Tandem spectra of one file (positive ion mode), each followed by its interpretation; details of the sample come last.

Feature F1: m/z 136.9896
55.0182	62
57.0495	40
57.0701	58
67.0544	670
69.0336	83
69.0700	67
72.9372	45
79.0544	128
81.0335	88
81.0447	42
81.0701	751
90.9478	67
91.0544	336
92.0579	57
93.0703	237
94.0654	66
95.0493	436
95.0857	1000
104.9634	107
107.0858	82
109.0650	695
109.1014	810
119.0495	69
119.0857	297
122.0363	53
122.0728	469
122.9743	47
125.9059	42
Probably not a sample metabolite as such: iron adduct ion, FeC2H9O3+. This scan alone may not settle the call. Estimated probability 0.95. Elutes at 12.9 min.

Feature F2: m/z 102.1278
56.0498	21
57.0702	35 "C4H9+ loss of C2H7N"
58.0654	299 "C3H8N+ loss of C3H8"
60.0447	10
72.0809	31 "C4H10N+ loss of C2H6"
74.0238	29
74.0602	59
74.0965	164 "C4H12N+ loss of C2H4"
84.0446	13
84.0808	16
85.0286	14
85.0649	13
102.1279	1000 "C6H16N+ precursor"
Tentatively Triethylamine, CCN(CC)CC (C6H15N, [M+H]+). Class: Organonitrogen compounds. Estimated probability 0.55. Elutes at 12.9 min.
Structure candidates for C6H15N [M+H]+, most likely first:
  Triethylamine, CCN(CC)CC: 0.55
  something else: 0.45

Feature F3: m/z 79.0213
61.0109	221 "C2H5S+ loss of H2O"
62.0187	54
62.9901	22
63.9979	630
79.0213	1000 "C2H7OS+ precursor"
C2H6OS, seen as [M+H]+; assigned to Dimethyl sulfoxide, C[S+](C)[O-]. Estimated probability 0.90. Elutes at 12.9 min.
Structure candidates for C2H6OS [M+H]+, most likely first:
  Dimethyl sulfoxide, C[S+](C)[O-]: 0.90
  something else: 0.10

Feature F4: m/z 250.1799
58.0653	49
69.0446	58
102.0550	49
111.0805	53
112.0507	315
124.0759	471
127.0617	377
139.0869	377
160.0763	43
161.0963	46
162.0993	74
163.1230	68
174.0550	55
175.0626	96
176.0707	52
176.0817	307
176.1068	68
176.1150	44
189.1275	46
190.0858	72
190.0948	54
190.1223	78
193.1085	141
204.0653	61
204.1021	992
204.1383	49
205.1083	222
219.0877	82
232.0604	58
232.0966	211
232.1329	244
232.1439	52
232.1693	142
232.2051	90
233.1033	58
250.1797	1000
Tentative composition C15H24NO2+. This scan alone may not settle the call. Elutes at 12.7 min.

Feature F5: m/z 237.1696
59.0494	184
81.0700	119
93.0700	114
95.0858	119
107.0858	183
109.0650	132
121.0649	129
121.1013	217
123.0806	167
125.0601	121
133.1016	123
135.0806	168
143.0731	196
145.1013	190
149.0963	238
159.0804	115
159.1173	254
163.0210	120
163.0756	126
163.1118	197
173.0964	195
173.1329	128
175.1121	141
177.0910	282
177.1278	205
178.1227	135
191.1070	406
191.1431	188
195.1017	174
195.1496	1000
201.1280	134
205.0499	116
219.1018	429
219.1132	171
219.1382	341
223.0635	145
Low-mass fragments fit 59.0494 C3H7O+. Elutes at 12.9 min.

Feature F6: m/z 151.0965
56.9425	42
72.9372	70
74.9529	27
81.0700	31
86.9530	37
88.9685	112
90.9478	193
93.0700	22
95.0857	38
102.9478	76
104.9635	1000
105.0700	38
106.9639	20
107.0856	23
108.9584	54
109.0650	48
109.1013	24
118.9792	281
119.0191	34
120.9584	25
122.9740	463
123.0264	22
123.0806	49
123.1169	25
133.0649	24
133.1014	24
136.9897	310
Ion C6H15O4+, likely [M+H]+ of C6H14O4; structure open. Some main peaks are unassigned, so the spectrum may be mixed. Elutes at 12.7 min.

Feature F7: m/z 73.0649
53.0025	20
53.0388	36
55.0546	1000 "C4H7+ loss of H2O"
58.0416	40
73.0649	567 "C4H9O+ precursor"
Ion C4H9O+, likely [M+H]+ of C4H8O; structure open. Class: Organooxygen compounds. Estimated probability 0.95. Elutes at 12.9 min.
Structure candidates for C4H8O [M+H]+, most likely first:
  Butanone, CCC(C)=O: 0.47
  2-methylpropanal, CC(C)C=O: 0.11
  something else: 0.42

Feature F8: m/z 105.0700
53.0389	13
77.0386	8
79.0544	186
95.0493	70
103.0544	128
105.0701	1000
The ion is C8H9+. Elutes at 13.0 min.

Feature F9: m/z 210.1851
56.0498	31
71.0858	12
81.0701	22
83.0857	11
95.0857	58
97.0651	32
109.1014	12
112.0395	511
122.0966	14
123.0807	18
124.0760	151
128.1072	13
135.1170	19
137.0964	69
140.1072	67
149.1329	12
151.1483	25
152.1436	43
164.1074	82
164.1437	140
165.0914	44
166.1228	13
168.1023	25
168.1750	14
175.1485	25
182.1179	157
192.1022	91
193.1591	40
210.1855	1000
Tentative composition C13H24NO+. Elutes at 12.9 min.

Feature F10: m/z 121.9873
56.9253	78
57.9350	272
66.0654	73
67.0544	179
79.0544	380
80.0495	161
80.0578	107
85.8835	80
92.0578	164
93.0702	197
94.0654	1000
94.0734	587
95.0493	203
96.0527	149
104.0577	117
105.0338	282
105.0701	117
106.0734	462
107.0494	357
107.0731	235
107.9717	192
No annotation. Elutes at 12.9 min.

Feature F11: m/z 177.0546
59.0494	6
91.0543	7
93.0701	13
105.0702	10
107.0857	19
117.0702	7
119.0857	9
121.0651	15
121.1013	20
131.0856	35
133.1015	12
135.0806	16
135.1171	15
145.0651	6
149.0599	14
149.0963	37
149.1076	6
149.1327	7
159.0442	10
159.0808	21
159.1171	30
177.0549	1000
Tentative composition C10H9O3+. Elutes at 12.8 min.

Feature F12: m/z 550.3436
59.0494	57 "C3H7O+"
69.0336	21
73.0285	45 "C3H5O2+"
73.0649	36
87.0442	1000 "C4H7O2+"
89.0598	575 "C4H9O2+"
95.0493	28
103.0391	120 "C4H7O3+"
103.0755	39
104.0425	29
113.0599	146 "C6H9O2+"
117.0912	23
131.0705	158 "C6H11O3+"
133.0861	275 "C6H13O3+"
175.0967	56 "C8H15O4+"
177.1124	51 "C8H17O4+"
Ion C23H52NO13+, likely [M+NH4]+ of C23H48O13; structure open. Estimated probability 0.87. Elutes at 12.7 min.

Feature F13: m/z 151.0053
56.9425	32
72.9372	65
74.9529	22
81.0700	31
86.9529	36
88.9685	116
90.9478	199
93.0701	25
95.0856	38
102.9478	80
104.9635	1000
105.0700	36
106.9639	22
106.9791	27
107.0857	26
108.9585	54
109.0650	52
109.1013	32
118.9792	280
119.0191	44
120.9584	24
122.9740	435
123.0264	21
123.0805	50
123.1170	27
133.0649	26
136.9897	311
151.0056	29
Reads as inorganic or metal-containing ion. Estimated probability 0.80. Elutes at 12.8 min.

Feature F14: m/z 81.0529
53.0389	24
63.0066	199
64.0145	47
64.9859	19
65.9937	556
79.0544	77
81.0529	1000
Tentative composition C5H6N+. The selected precursor is its M+1 isotope peak. Elutes at 12.9 min.

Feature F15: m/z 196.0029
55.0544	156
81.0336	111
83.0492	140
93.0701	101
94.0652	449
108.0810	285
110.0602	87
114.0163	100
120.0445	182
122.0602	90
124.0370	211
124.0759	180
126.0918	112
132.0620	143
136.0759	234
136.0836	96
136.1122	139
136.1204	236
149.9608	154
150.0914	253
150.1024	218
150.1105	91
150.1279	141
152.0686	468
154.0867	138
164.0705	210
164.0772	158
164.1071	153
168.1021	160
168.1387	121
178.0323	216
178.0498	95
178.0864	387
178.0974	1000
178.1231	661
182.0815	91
Probably not a sample metabolite as such: iron adduct ion, FeC4H12O5+. This scan alone may not settle the call. Estimated probability 0.95. Elutes at 12.8 min.

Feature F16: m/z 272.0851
119.0606	866 "C7H7N2+"
122.0601	54 "C7H8NO+"
123.0680	62
140.0709	56
142.0324	20
154.0323	1000 "C7H8NOS+"
238.0978	57 "C14H12N3O+ loss of H2S"
239.1055	420 "C14H13N3O+•"
272.0854	878 "C14H14N3OS+ precursor"
Likely Cc1c(CSc2nc3ccccc3[nH]2)[nH]ccc1=O (C14H13N3OS, [M+H]+). Class: Benzimidazoles. Estimated probability 0.72. Elutes at 12.8 min.
Structure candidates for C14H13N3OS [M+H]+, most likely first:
  Cc1c(CSc2nc3ccccc3[nH]2)[nH]ccc1=O: 0.72
  something else: 0.28

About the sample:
Mass spectrometer: Q Exactive HF
Study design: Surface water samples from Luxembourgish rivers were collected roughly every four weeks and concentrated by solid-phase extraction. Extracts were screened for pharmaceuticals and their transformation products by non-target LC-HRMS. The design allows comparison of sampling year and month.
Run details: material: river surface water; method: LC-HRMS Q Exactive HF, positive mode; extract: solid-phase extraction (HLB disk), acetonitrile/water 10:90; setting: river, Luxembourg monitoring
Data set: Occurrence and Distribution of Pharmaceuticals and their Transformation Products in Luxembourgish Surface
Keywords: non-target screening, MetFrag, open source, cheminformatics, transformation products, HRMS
